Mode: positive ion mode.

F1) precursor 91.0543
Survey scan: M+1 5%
65.039 15 C5H5+ loss of C2H2
71.069 1
73.084 14
91.054 100 C7H7+ (precursor)
Ion formula probably C7H7+. Confidence 0.84. Retention time: 5.5 min. Energy setting: 30.

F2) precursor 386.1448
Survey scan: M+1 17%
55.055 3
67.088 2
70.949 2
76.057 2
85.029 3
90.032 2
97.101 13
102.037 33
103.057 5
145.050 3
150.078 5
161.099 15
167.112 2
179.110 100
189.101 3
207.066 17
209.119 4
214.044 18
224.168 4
Composition C17H24NO9+; not identified further. This scan alone may not settle the call. Much of the strong signal is not assigned to this ion. Retention time: 5.5 min. Energy setting: 30.

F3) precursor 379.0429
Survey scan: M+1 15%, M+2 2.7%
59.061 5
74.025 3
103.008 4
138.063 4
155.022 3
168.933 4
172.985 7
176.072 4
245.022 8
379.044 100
Composition C15H16KO9+; not identified further. This ion alone may not settle the call. Retention time: 5.5 min. Energy setting: 30.

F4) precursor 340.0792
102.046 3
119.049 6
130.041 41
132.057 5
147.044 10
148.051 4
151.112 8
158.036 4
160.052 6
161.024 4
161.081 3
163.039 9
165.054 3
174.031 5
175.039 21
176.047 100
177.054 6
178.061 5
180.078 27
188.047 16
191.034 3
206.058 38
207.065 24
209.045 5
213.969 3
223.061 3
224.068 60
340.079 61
Formula candidates: C16H13F3NO4+ (score 0.36, explains 91%); C16H15NNaO6+ (score 0.12, explains 95%). Retention time: 5.5 min. Energy setting: 30.

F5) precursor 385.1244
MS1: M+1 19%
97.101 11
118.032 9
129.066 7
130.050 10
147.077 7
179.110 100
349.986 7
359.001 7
Small ions: 147.077 C5H11N2O3+, 130.050 C5H8NO3+, 129.066 C5H9N2O2+, 97.101 C7H13+. Retention time: 5.5 min. Energy setting: 30.

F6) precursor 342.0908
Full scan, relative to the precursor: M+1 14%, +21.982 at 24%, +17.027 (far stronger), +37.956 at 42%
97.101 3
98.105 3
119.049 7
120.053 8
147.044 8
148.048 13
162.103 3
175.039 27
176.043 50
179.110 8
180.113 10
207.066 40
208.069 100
Composition C15H17O9+; not identified further. What was isolated is the M+1 isotope of that ion. Retention time: 5.5 min. Energy setting: 30.

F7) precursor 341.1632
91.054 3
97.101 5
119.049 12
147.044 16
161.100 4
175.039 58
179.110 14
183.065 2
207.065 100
Small ions: 97.101 C7H13+. Formula candidates: C16H26N2O4P+ (score 0.15, explains 78%). The spectrum may be mixed. Retention time: 5.5 min. Energy setting: 30.

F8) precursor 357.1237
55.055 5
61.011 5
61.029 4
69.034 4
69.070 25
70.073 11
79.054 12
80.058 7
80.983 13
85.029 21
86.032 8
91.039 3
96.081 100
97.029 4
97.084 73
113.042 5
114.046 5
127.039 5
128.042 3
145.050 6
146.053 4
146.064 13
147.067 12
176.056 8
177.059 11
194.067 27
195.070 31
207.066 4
[M+H]+ of C13H25NO6S2; best candidate, uncertain: 5-Methylthiopentyldesulfoglucosinolate, CSCCCCCC(=NO)SC1OC(CO)C(O)C(O)C1O. Likely class: Organooxygen compounds. What was isolated is the M+1 isotope of that ion. Confidence 0.61. Retention time: 5.5 min. Energy setting: 30.

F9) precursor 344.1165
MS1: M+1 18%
61.029 3
69.034 3
85.028 17 C4H5O2+
91.054 5 C7H7+ benzyl/tropylium
97.028 4 C5H5O2+
103.054 4
105.070 52 C8H9+ (*CCc1ccccc1)
127.039 5 C6H7O3+
130.065 37 C9H8N+
145.050 5 C6H9O4+
149.042 6 C9H9S+
164.053 2
182.064 100 C9H12NOS+ (*SC(CCc1ccccc1)=NO)
Likely Desulfogluconasturtiin, OCC1OC(SC(CCc2ccccc2)=NO)C(O)C(O)C1O (C15H21NO6S, [M+H]+). Likely class: Organooxygen compounds. Confidence 0.74. Retention time: 5.5 min. Energy setting: 30.
Ranked candidates for C15H21NO6S [M+H]+: Desulfogluconasturtiin, OCC1OC(SC(CCc2ccccc2)=NO)C(O)C(O)C1O (74%); not listed (26%)

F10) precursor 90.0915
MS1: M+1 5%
70.065 7
72.081 100 C4H10N+ loss of H2O
90.091 56 C4H12NO+ (precursor)
Likely Dimethylethanolamine, CN(C)CCO (C4H11NO, [M+H]+). Likely class: Organonitrogen compounds. Confidence 0.77. Retention time: 5.5 min. Energy setting: 30.
Ranked candidates for C4H11NO [M+H]+: Dimethylethanolamine, CN(C)CCO (77%); not listed (23%)

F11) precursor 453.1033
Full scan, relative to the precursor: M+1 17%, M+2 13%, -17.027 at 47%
69.070 10 C5H9+
79.054 6 C6H7+
80.983 6
85.028 11 C4H5O2+
96.081 84 C6H10N+
113.042 2
127.039 3
132.084 8 C6H14NS+
145.050 8 C6H9O4+
146.064 8 C6H12NOS+
176.057 12 C7H14NS2+
194.067 100
194.088 3
242.081 2
291.174 3
356.119 6 C13H26NO6S2+ loss of H3NO3S
[M+NH4]+ of C13H25NO9S3; best candidate, uncertain: 5-Methylthio-n-pentyl glucosinolate, CSCCCCCC(=NOS(=O)(=O)O)SC1OC(CO)C(O)C(O)C1O. Likely class: Organooxygen compounds. Confidence 0.66. Retention time: 5.5 min. Energy setting: 30.
Ranked candidates for C13H25NO9S3 [M+NH4]+: 5-Methylthio-n-pentyl glucosinolate, CSCCCCCC(=NOS(=O)(=O)O)SC1OC(CO)C(O)C(O)C1O (66%); not listed (34%)

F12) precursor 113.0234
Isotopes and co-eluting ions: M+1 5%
67.018 1 C4H3O+ loss of CH2O2
95.013 1 C5H3O2+ loss of H2O
113.023 100 C5H5O3+ (precursor)
C5H5O3+; most likely C5H4O3 as [M+H]+. No structure assigned. Confidence 0.96. Retention time: 5.5 min. Energy setting: 30.
Ranked candidates for C5H4O3 [M+H]+: 3-Hydroxy-4H-pyran-4-one, O=c1ccocc1O (9%); 3-hydroxy-2H-pyran-2-one, O=c1occcc1O (4%); 5-hydroxypyran-2-one, O=c1ccc(O)co1 (4%); not listed (83%)

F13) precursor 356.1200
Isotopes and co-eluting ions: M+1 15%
55.055 4 C4H7+
61.011 2
69.034 2
69.070 19 C5H9+
79.054 9 C6H7+
80.983 9
85.029 18 C4H5O2+
96.081 100 C6H10N+
97.029 4 C5H5O2+
113.042 5 C6H9S+
117.073 2
127.039 4 C6H7O3+
128.053 3
145.050 6 C6H9O4+
146.064 15 C6H12NOS+
176.056 11 C7H14NS2+
194.067 39 C7H16NOS2+ (*SC(CCCCCSC)=NO)
Likely 5-Methylthiopentyldesulfoglucosinolate, CSCCCCCC(=NO)SC1OC(CO)C(O)C(O)C1O (C13H25NO6S2, [M+H]+). Likely class: Organooxygen compounds. Confidence 0.70. Retention time: 5.5 min. Energy setting: 30.
Ranked candidates for C13H25NO6S2 [M+H]+: 5-Methylthiopentyldesulfoglucosinolate, CSCCCCCC(=NO)SC1OC(CO)C(O)C(O)C1O (70%); C[S+]([O-])CCCCCC(=N)SC1OC(CO)C(O)C(O)C1O (4%); not listed (26%)

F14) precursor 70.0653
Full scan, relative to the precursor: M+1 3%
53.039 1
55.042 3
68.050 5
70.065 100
Composition C4H8N+; not identified further. Retention time: 5.5 min. Energy setting: 30.

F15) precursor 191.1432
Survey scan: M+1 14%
67.054 3 C5H7+
69.070 3 C5H9+
71.049 14 C4H7O+
76.022 2
76.040 3
81.070 3 C6H9+
85.065 6 C5H9O+
88.022 27
93.070 4 C7H9+ loss of C6H10O
95.086 4 C7H11+ loss of C6H8O
97.065 4 C6H9O+ loss of C7H10
105.070 5 C8H9+ loss of C5H10O
107.086 18 C8H11+ loss of C5H8O
109.065 4 C7H9O+ loss of C6H10
109.101 16 C8H13+ loss of C5H6O
119.085 3 C9H11+ loss of C4H8O
121.065 6 C8H9O+ loss of C5H10
121.101 23 C9H13+ loss of C4H6O
123.081 14 C8H11O+ loss of C5H8
131.086 11 C10H11+ loss of C3H8O
133.101 17 C10H13+ loss of C3H6O
135.081 13 C9H11O+ loss of C4H8
145.101 3 C11H13+ loss of C2H6O
147.117 15 C11H15+ loss of C2H4O
149.096 4 C10H13O+ loss of C3H6
149.133 8 C11H17+ loss of C2H2O
173.133 25 C13H17+ loss of H2O
191.143 100 C13H19O+ (precursor)
Composition C13H19O+; not identified further. Confidence 1.00. Retention time: 5.5 min. Energy setting: 30.

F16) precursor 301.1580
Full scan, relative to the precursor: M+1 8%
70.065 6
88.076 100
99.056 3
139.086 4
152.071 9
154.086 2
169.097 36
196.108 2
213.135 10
Formula candidates: C14H25N2O3S+ (score 0.75, explains 86%). If right, neutral C14H24N2O3S, [M+H]+. If C14H25N2O3S+: main product ions: 169.097 C8H13N2O2+, 152.071 C8H10NO2+, 88.076 C4H10NO+, 70.065 C4H8N+. Retention time: 5.6 min. Energy setting: 30.

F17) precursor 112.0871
70.065 100 C4H8N+ loss of CH2N2
C5H10N3+; most likely C5H11N3O as [M+H-H2O]+. No structure assigned. This ion alone may not settle the call. Confidence 0.78. Retention time: 5.6 min. Energy setting: 30.

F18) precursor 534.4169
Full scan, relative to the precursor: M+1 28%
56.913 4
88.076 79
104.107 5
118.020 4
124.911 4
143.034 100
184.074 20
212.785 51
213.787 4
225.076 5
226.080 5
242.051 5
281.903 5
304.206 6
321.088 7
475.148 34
Small ions: 143.034 C6H7O4+, 104.107 C5H14NO+, 88.076 C4H10NO+. Retention time: 5.6 min. Energy setting: 30.

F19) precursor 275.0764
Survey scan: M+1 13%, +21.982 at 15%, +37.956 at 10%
85.028 8 C4H5O2+
88.076 3
97.029 2
113.023 100 C5H5O3+
127.039 2
145.050 2
[M+H]+ of C11H14O8; a weak lead is Erigeroside, O=c1ccocc1OC1OC(CO)C(O)C(O)C1O or something close to it. Likely class: Organooxygen compounds. Confidence 0.54. Retention time: 5.6 min. Energy setting: 30.
Ranked candidates for C11H14O8 [M+H]+: Erigeroside, O=c1ccocc1OC1OC(CO)C(O)C(O)C1O (54%); not listed (46%)

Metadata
Organism or sample type: Arabidopsis thaliana
Mass spectrometer: Thermo Q Exactive HF hybrid Orbitrap
Sample: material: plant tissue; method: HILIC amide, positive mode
Data set: Arabidopsis Nit1 knockout metabolomics
Accession: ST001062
